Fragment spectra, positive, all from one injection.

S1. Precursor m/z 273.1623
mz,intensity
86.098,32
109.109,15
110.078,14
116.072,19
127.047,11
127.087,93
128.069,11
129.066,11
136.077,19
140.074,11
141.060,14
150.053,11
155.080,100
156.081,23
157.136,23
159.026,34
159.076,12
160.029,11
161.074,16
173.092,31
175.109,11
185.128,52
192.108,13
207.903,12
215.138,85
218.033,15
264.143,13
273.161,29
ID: Low-mass fragments fit 129.066 C5H9N2O2+, 127.087 C6H11N2O+. Formula: undetermined. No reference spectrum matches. Elutes at 1.4 min.

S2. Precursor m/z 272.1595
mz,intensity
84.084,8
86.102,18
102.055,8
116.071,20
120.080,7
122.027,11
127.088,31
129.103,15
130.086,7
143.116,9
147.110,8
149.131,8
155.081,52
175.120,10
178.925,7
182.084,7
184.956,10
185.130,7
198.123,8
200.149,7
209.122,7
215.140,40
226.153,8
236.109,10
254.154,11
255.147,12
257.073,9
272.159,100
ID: Precursor loses C5H7NO3 to 143.116. Low-mass fragments fit 155.081 C7H11N2O2+, 129.103 C6H13N2O+, 102.055 C4H8NO2+. Formula: undetermined. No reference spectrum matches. Elutes at 1.5 min.

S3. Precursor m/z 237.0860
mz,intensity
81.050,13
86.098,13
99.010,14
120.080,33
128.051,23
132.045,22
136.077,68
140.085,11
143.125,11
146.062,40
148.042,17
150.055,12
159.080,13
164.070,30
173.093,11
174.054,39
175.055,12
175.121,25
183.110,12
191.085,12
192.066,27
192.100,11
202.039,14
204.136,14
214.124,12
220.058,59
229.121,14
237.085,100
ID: Precursor loses CH3NO to 192.066. Low-mass fragments fit 120.080 C8H10N+. Often a marker: 120.080 (phenylalanine immonium); isomers are possible. Formula: undetermined. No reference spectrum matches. Elutes at 1.6 min.

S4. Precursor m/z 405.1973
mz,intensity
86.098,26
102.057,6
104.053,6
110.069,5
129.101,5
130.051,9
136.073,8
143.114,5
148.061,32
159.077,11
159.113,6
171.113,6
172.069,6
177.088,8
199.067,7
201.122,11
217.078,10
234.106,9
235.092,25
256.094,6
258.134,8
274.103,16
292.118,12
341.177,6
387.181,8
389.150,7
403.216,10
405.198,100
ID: Tentative composition C16H29N4O8+. Elutes at 1.6 min.

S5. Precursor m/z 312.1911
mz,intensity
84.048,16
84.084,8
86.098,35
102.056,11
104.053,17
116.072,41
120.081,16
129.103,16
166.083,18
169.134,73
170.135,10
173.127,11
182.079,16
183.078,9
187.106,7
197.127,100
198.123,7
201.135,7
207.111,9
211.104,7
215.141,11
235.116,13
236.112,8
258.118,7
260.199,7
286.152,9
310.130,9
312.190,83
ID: Low-mass fragments fit 169.134 C9H17N2O+, 129.103 C6H13N2O+, 120.081 C8H10N+. Often a marker: 120.081 (phenylalanine immonium); isomers are possible. Formula: undetermined. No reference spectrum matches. Elutes at 2.0 min.

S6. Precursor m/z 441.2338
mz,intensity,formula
86.098,6,
110.072,6,C5H8N3+
116.071,13,C5H10NO2+
129.103,6,C6H13N2O+
143.117,10,
156.075,6,
169.133,40,C9H17N2O+
171.114,12,C8H15N2O2+
197.127,19,
203.100,4,
213.124,15,C10H17N2O3+
215.137,14,
217.118,4,C9H17N2O4+
227.102,35,C10H15N2O4+
229.116,10,
229.155,5,C11H21N2O3+
230.115,8,
244.125,11,
245.113,11,C10H17N2O5+
326.171,26,C15H24N3O5+
327.175,6,
328.189,7,
354.171,45,
354.673,16,
355.173,7,
439.225,12,
439.720,8,
441.234,100,C20H33N4O7+ (precursor)
ID: C20H33N4O7+; most likely C20H32N4O7 as [M+H]+. No structure assigned. A better scan would help confirm this. Elutes at 2.1 min.

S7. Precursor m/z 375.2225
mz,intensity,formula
86.098,100,
116.071,47,C5H10NO2+
129.103,21,C6H13N2O+
136.076,41,C8H10NO+
143.118,89,C7H15N2O+
147.077,53,C5H11N2O3+
171.111,49,
173.091,17,
173.130,19,
175.108,29,C7H15N2O3+
189.120,15,
199.179,25,
201.122,21,
203.102,32,C8H15N2O4+
205.118,49,C8H17N2O4+
227.175,38,C12H23N2O2+
229.117,39,
233.127,47,
258.144,23,C11H20N3O4+
261.090,14,
261.122,50,
270.179,58,
279.132,16,
335.689,17,
373.211,39,
373.241,29,
373.700,18,
375.220,43,C16H31N4O6+ (precursor)
ID: Tentative composition C16H31N4O6+. This spectrum alone may not be enough to confirm it. Elutes at 2.1 min.

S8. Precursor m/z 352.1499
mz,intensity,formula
86.098,52,
110.073,11,
120.081,100,C8H10N+
127.087,16,C6H11N2O+
129.102,32,C6H13N2O+
141.067,22,C6H9N2O2+
143.117,16,
147.112,17,C6H15N2O2+
158.092,14,C6H12N3O2+
159.076,61,C6H11N2O3+
166.084,68,
167.090,16,
173.126,10,
175.089,10,
186.087,37,C7H12N3O3+
187.072,67,C7H11N2O4+
189.086,24,
201.124,22,C9H17N2O3+
203.088,10,
217.080,14,
223.106,28,
231.107,11,
235.109,23,C12H15N2O3+
271.171,21,
275.121,11,
334.146,12,
350.169,24,
352.151,33,C16H22N3O6+ (precursor)
ID: C16H22N3O6+; most likely C16H21N3O6 as [M+H]+. No structure assigned. Elutes at 2.1 min.
Possible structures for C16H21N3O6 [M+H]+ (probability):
  0.14 Glu-Gly-Phe, NC(CCC(=O)O)C(=O)NCC(=O)NC(Cc1ccccc1)C(=O)O
  0.14 Ala-Asp-Phe, CC(N)C(=O)NC(CC(=O)O)C(=O)NC(Cc1ccccc1)C(=O)O
  0.09 Asp-Ala-Phe, CC(NC(=O)C(N)CC(=O)O)C(=O)NC(Cc1ccccc1)C(=O)O
  0.08 Gly-Glu-Phe, NCC(=O)NC(CCC(=O)O)C(=O)NC(Cc1ccccc1)C(=O)O
  0.03 NC(CCC(=O)NCC(=O)O)C(=O)NC(Cc1ccccc1)C(=O)O (in silico)
  0.52 not listed

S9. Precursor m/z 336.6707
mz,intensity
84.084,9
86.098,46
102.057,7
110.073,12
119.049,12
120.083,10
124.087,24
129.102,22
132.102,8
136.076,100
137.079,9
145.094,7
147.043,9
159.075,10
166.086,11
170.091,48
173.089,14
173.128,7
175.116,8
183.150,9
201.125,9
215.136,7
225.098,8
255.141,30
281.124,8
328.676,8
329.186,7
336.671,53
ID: Low-mass fragments fit 136.076 C8H10NO+, 132.102 C6H14NO2+, 124.087 C6H10N3+. Often a marker: 136.076 (tyrosine immonium); isomers are possible. Formula: undetermined. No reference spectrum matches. Elutes at 2.2 min.

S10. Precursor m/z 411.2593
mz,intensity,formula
84.083,3,
86.098,7,
116.072,6,
120.082,6,C8H10N+
129.101,3,
143.118,5,C7H15N2O+
156.077,3,
159.091,5,C10H11N2+
171.110,4,
171.147,5,
181.097,5,C9H13N2O2+
199.146,4,
213.123,100,C10H17N2O3+
214.126,9,
215.138,5,
229.153,9,
244.089,3,
245.115,11,
281.095,4,
298.170,3,
403.658,4,
409.209,6,
409.242,12,
411.260,5,C20H35N4O5+ (precursor)
ID: Tentative composition C20H35N4O5+. Elutes at 2.2 min.
Possible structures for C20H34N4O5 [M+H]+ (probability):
  0.39 CC(C)C(N)C(=O)NC(C(=O)N1CCCC1C(=O)N1CCCC1C(=O)O)C(C)C
  0.61 not listed

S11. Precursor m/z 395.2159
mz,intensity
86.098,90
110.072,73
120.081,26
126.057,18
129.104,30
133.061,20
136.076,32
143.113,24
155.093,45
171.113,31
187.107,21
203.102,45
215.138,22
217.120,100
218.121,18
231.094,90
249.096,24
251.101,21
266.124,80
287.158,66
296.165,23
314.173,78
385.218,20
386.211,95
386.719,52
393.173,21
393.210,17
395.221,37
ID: Low-mass fragments fit 171.113 C8H15N2O2+, 155.093 C6H11N4O+, 136.076 C8H10NO+, 120.081 C8H10N+. Often a marker: 136.076 (tyrosine immonium), 120.081 (phenylalanine immonium); isomers are possible. Formula: undetermined. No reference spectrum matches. Elutes at 2.2 min.

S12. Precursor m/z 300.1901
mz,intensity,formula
84.046,7,
84.082,11,
86.098,87,
116.071,100,C5H10NO2+
117.076,8,
129.103,17,C6H13N2O+
130.087,12,C6H12NO2+
136.077,6,C8H10NO+
143.119,8,C7H15N2O+
156.081,8,C11H10N+
157.133,78,C8H17N2O+
170.088,6,
175.122,5,
185.128,87,C9H17N2O2+
185.167,6,
186.128,10,C13H16N+
188.069,9,
197.123,6,
199.180,6,C11H23N2O+
200.137,15,
215.137,7,
228.132,6,
231.172,6,
239.109,6,
244.163,5,
263.154,7,
284.161,12,C13H22N3O4+ (CH4 lost)
291.689,10,
ID: C14H26N3O4+; most likely C14H25N3O4 as [M+H]+. No structure assigned. A better scan would help confirm this. Elutes at 2.3 min.
Possible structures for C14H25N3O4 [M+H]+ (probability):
  0.15 Leu-Ala-Pro, CC(C)CC(N)C(=O)NC(C)C(=O)N1CCCC1C(=O)O
  0.12 Ala-Leu-Pro, CC(C)CC(NC(=O)C(C)N)C(=O)N1CCCC1C(=O)O
  0.07 Ala-Ile-Pro, CCC(C)C(NC(=O)C(C)N)C(=O)N1CCCC1C(=O)O
  0.06 Ile-Ala-Pro, CCC(C)C(N)C(=O)NC(C)C(=O)N1CCCC1C(=O)O
  0.60 not listed

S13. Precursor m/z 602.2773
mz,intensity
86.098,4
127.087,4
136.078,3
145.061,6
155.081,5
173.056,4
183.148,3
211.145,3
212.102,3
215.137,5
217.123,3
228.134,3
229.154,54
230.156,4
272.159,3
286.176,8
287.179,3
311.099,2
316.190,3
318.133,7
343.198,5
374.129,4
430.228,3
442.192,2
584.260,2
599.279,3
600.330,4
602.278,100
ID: Low-mass fragments fit 173.056 C6H9N2O4+, 145.061 C5H9N2O3+, 127.087 C6H11N2O+. Formula: undetermined. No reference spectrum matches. Elutes at 2.3 min.

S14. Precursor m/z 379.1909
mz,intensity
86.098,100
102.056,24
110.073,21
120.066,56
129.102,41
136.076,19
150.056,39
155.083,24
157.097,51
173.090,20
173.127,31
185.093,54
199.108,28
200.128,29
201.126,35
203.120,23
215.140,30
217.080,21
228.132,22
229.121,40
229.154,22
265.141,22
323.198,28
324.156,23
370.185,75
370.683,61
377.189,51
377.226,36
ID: Low-mass fragments fit 136.076 C8H10NO+, 129.102 C6H13N2O+, 120.066 C4H10NO3+, 102.056 C4H8NO2+. Often a marker: 136.076 (tyrosine immonium); isomers are possible. Formula: undetermined. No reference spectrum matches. Elutes at 2.3 min.

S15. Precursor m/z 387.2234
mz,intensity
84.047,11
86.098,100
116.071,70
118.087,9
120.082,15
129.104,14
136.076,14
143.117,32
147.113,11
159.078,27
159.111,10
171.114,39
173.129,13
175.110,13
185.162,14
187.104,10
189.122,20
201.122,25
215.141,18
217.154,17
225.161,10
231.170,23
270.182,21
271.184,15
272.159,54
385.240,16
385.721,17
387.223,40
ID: Tentative composition C17H31N4O6+. Another ion of the same compound would help confirm this. Elutes at 2.4 min.

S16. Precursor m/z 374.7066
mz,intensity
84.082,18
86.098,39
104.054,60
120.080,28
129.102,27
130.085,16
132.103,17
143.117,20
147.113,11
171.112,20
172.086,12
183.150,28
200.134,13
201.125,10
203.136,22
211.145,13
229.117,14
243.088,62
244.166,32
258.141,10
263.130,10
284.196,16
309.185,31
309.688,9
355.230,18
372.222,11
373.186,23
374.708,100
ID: Low-mass fragments fit 147.113 C6H15N2O2+, 132.103 C6H14NO2+, 120.080 C8H10N+. Often a marker: 120.080 (phenylalanine immonium); isomers are possible. Formula: undetermined. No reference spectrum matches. Elutes at 2.5 min.

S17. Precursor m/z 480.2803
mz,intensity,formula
86.098,11,
110.071,6,C5H8N3+
116.073,5,
120.083,9,
127.086,9,C6H11N2O+
129.103,4,C6H13N2O+
155.081,48,C7H11N2O2+
169.099,4,
183.148,22,
184.152,4,
199.178,3,
201.124,4,C9H17N2O3+
211.143,7,C9H17N5O+•
223.155,8,
229.152,6,
240.173,9,
251.150,14,
252.134,15,C12H18N3O3+
268.164,5,
279.130,5,C9H19N4O6+
337.222,32,
338.232,6,C19H32NO4+
363.204,4,C18H27N4O4+
365.214,26,
366.222,5,
477.256,4,
478.271,7,
480.281,100,C23H38N5O6+ (precursor)
ID: [M+H]+ of C23H37N5O6; a weak lead is CCC(C)C(NC(=O)C1CCCN1C(=O)CNC(=O)C1CCCN1)C(=O)N1CCCC1C(=O)O or something close to it. Class: Polypeptides. Elutes at 2.7 min.
Possible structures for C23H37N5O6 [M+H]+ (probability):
  0.35 CCC(C)C(NC(=O)C1CCCN1C(=O)CNC(=O)C1CCCN1)C(=O)N1CCCC1C(=O)O
  0.04 CC(C)CC(NC(=O)C1CCCN1C(=O)CNC(=O)C1CCCN1)C(=O)N1CCCC1C(=O)O (in silico)
  0.61 not listed

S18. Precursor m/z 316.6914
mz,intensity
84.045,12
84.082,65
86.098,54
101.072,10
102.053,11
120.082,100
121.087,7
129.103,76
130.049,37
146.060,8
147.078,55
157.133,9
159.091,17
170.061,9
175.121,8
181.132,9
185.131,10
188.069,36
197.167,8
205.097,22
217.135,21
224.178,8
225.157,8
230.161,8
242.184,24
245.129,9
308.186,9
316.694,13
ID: Low-mass fragments fit 84.045 C4H6NO+. Formula: undetermined. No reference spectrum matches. Elutes at 2.9 min.

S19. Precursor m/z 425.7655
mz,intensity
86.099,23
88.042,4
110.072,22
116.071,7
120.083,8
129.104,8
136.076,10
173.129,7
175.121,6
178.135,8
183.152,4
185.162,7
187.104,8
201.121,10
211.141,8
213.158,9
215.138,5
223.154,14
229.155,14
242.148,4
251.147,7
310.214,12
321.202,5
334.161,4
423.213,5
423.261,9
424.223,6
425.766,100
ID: Low-mass fragments fit 173.129 C8H17N2O2+, 136.076 C8H10NO+, 116.071 C5H10NO2+. Often a marker: 136.076 (tyrosine immonium); isomers are possible. Formula: undetermined. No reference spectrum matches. Elutes at 3.0 min.

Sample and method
Source: Mus musculus
Acquired on: maXis
Method: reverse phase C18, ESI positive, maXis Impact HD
Extract: ethanol-water (9:1)
Health: SI, NASH, obese
Time: 11 months
Antibiotics: none
Strain: C57Bl/6
Treatment: high-fat diet
Material: feces
Project: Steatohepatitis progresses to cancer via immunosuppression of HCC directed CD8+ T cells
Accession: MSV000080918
